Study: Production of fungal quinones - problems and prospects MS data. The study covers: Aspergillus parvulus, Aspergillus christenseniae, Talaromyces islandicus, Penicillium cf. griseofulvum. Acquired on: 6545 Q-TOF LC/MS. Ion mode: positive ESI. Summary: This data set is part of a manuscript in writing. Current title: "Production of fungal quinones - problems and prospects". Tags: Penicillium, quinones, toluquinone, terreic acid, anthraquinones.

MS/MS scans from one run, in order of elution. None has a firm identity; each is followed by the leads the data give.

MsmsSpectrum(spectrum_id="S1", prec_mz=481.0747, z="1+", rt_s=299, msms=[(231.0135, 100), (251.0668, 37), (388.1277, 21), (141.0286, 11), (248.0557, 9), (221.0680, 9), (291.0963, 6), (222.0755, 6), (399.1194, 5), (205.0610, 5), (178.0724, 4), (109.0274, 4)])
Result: C20H21N2O8S2+; most likely C20H20N2O8S2 as [M+H]+. No structure assigned.
Candidates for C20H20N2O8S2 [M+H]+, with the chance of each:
- Gliovirin, COc1ccc(C2SSC34CC56OC5C=CC(O)C6ON3C(=O)C2NC4=O)c(O)c1OC, p=32%
- COc1ccc(C=C2NC(=O)C34CC5(O)C(O)C=CC(SS3)C5ON4C2=O)c(O)c1OC, p=8%
- COc1cc(C2SSC34CC56OC5C=CC(O)C6ON3C(=O)C2N=C4O)cc(O)c1OC, p=6%
- not listed, p=54%
Assigned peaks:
- 399.1194 = C20H19N2O7+
- 222.0755 = C11H12NO4+
- 205.0610 = C10H9N2O3+
- 141.0286 = C5H5N2O3+
- 109.0274 = C6H5O2+

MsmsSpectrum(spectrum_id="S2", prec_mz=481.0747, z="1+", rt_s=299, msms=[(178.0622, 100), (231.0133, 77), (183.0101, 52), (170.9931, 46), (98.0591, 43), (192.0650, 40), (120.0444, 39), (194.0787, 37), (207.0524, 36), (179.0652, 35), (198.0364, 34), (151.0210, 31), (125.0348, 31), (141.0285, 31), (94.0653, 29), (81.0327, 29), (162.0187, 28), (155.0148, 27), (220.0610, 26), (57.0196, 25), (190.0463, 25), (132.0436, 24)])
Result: C20H21N2O8S2+; most likely C20H20N2O8S2 as [M+H]+. No structure assigned. A better scan would help confirm this.
Candidates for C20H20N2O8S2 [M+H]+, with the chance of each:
- Gliovirin, COc1ccc(C2SSC34CC56OC5C=CC(O)C6ON3C(=O)C2NC4=O)c(O)c1OC, p=33%
- COc1ccc(C2SC3NC(=O)C4(CC56OC5C=CC(O)C6ON4C3=O)S2)c(O)c1OC, p=9%
- not listed, p=58%
Assigned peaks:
- 220.0610 = C11H10NO4+
- 207.0524 = C10H9NO4+•
- 198.0364 = C12H8NS+
- 192.0650 = C10H10NO3+
- 183.0101 = C8H7O3S+
- 178.0622 = C10H10O3+•
- 170.9931 = C7H7OS2+
- 155.0148 = C7H7O2S+
- 151.0210 = C8H7OS+
- 141.0285 = C5H5N2O3+
- 132.0436 = C8H6NO+
- 125.0348 = C5H5N2O2+
- 120.0444 = C7H6NO+
- 98.0591 = C5H8NO+
- 94.0653 = C6H8N+
- 81.0327 = C5H5O+

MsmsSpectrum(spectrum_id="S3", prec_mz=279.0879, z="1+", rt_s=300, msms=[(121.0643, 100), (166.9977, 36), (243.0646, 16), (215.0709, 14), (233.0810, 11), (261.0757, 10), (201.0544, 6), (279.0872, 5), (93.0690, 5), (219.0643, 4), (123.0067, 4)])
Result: C14H15O6+; most likely C14H14O6 as [M+H]+. No structure assigned.
Candidates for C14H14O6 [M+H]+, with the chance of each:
- CC=CC=CC=CC(O)=C1C(=O)OC(CC(=O)O)C1=O (in silico), p=12%
- not listed, p=88%
Assigned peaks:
- 279.0872 = C14H15O6+ (precursor)
- 261.0757 = C14H13O5+
- 243.0646 = C14H11O4+
- 233.0810 = C13H13O4+
- 219.0643 = C12H11O4+
- 201.0544 = C12H9O3+
- 121.0643 = C8H9O+
- 93.0690 = C7H9+

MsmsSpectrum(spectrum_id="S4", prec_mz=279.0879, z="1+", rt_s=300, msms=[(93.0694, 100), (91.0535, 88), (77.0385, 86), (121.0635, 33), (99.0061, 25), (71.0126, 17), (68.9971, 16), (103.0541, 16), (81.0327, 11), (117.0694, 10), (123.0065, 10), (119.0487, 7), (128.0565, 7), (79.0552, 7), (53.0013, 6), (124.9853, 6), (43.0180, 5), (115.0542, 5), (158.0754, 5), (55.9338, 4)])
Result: C14H15O6+; most likely C14H14O6 as [M+H]+. No structure assigned.
Assigned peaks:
- 121.0635 = C8H9O+
- 119.0487 = C8H7O+
- 117.0694 = C9H9+
- 115.0542 = C9H7+
- 103.0541 = C8H7+
- 93.0694 = C7H9+
- 91.0535 = C7H7+
- 81.0327 = C5H5O+
- 77.0385 = C6H5+
- 71.0126 = C3H3O2+
- 68.9971 = C3HO2+
- 53.0013 = C3HO+
- 43.0180 = C2H3O+

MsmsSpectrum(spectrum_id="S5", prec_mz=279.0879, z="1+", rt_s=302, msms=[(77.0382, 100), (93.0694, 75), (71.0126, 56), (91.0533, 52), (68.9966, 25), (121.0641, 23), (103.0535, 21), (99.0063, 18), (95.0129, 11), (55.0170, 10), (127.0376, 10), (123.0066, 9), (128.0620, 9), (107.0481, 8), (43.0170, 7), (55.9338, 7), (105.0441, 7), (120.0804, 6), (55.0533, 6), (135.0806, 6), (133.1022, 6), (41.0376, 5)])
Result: C14H15O6+; most likely C14H14O6 as [M+H]+. No structure assigned.
Assigned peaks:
- 135.0806 = C9H11O+
- 127.0376 = C6H7O3+
- 121.0641 = C8H9O+
- 107.0481 = C7H7O+
- 103.0535 = C8H7+
- 99.0063 = C4H3O3+
- 95.0129 = C5H3O2+
- 93.0694 = C7H9+
- 91.0533 = C7H7+
- 77.0382 = C6H5+
- 71.0126 = C3H3O2+
- 68.9966 = C3HO2+
- 55.0533 = C4H7+
- 55.0170 = C3H3O+
- 43.0170 = C2H3O+
- 41.0376 = C3H5+

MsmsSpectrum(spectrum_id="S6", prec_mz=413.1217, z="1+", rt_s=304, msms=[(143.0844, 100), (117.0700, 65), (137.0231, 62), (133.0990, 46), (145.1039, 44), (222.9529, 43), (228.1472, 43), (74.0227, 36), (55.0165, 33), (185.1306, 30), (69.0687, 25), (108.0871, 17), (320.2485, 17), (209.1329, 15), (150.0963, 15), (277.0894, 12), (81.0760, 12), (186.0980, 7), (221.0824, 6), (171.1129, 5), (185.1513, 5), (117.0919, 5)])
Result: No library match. No confident formula. By mass alone: 143.0844 C11H11+, 117.0700 C9H9+, 74.0227 C2H4NO2+, 69.0687 C5H9+.

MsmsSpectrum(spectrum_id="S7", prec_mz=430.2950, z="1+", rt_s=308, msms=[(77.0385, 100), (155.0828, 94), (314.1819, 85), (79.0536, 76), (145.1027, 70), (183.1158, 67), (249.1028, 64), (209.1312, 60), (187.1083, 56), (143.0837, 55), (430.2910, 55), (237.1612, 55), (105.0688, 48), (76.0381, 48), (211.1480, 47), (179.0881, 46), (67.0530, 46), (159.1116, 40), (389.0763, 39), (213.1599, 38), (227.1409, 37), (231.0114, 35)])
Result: Best ion formula, uncertain: C26H40NO4+. Much of the strong signal is not assigned to this ion.

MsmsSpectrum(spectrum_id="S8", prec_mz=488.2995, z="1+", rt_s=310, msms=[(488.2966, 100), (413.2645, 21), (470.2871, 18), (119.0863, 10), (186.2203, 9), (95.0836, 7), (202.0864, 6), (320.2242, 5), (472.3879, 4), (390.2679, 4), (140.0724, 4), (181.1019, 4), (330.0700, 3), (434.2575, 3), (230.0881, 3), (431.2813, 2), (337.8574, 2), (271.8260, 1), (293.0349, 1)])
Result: [M+Na]+ of C26H43NO6; a weak lead is glycocholic acid, CC(CCC(=O)NCC(=O)O)C1CCC2C3C(O)CC4CC(O)CCC4(C)C3CC(O)C12C or something close to it. A better scan would help confirm this.
Assigned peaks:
- 488.2966 = C26H43NNaO6+ (precursor)
- 470.2871 = C26H41NNaO5+
- 413.2645 = C24H38NaO4+
- 202.0864 = C12H12NO2+
- 186.2203 = C12H28N+

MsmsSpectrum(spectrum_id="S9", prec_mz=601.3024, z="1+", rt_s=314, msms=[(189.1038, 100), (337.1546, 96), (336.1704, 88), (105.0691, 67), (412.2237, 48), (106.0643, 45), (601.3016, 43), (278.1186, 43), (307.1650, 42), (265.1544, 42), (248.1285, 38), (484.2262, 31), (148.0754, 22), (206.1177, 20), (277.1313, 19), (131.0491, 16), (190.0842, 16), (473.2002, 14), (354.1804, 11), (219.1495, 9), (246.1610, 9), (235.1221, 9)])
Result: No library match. No confident formula. By mass alone: 106.0643 C7H8N+, 105.0691 C8H9+.

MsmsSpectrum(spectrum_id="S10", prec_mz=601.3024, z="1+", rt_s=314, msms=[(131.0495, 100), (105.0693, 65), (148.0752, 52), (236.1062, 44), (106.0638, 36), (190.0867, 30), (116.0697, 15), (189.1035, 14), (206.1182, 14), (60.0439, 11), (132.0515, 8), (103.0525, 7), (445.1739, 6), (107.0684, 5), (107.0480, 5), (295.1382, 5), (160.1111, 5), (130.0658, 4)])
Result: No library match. No confident formula. By mass alone: 116.0697 C5H10NO2+, 105.0693 C8H9+, 60.0439 C2H6NO+.

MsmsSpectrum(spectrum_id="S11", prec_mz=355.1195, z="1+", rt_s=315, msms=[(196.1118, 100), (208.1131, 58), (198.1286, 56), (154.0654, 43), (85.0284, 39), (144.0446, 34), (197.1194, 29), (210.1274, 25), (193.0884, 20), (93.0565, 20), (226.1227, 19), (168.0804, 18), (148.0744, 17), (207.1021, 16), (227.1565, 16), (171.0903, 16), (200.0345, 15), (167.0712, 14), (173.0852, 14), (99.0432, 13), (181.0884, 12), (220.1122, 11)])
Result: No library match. No confident formula. By mass alone: 85.0284 C4H5O2+.

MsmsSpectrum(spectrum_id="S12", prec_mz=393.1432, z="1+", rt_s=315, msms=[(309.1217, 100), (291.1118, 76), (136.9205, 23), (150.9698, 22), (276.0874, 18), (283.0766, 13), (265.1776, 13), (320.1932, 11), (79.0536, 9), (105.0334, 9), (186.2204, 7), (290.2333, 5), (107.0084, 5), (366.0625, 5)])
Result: Best ion formula, uncertain: C20H22N2NaO5+.
Candidates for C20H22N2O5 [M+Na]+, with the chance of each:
- Speradine D, CC(=O)CC(=O)N1C(=O)C2C(Cc3cccc4c3C2(O)C(=O)N4C)C1(C)C, p=46%
- not listed, p=54%
Assigned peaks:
- 291.1118 = C18H15N2O2+
- 276.0874 = C14H14NO5+
- 105.0334 = C7H5O+
- 79.0536 = C6H7+

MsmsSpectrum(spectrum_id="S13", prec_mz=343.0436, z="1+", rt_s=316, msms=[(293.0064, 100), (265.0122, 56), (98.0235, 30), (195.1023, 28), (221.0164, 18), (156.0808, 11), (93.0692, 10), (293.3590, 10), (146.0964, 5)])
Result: C15H12NaO8+; most likely C15H12O8 as [M+Na]+. No structure assigned. A better scan would help confirm this.
Assigned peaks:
- 93.0692 = C7H9+

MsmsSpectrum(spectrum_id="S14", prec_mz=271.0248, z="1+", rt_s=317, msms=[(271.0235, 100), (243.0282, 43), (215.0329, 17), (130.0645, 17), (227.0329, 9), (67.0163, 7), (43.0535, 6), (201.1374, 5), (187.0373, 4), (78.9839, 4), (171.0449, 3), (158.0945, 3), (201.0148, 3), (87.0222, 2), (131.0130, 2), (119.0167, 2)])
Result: Best ion formula, uncertain: C14H7O6+.
Assigned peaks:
- 271.0235 = C14H7O6+ (precursor)
- 243.0282 = C13H7O5+
- 227.0329 = C13H7O4+
- 215.0329 = C12H7O4+
- 187.0373 = C11H7O3+

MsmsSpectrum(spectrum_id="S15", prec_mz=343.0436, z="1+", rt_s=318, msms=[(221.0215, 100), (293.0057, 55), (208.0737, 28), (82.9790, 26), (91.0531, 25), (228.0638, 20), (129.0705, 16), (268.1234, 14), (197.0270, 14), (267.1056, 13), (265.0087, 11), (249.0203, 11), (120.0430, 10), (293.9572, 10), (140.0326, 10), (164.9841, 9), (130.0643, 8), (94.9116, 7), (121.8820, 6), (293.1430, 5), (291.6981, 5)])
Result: C15H12NaO8+; most likely C15H12O8 as [M+Na]+. No structure assigned. A better scan would help confirm this.
Assigned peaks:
- 91.0531 = C7H7+
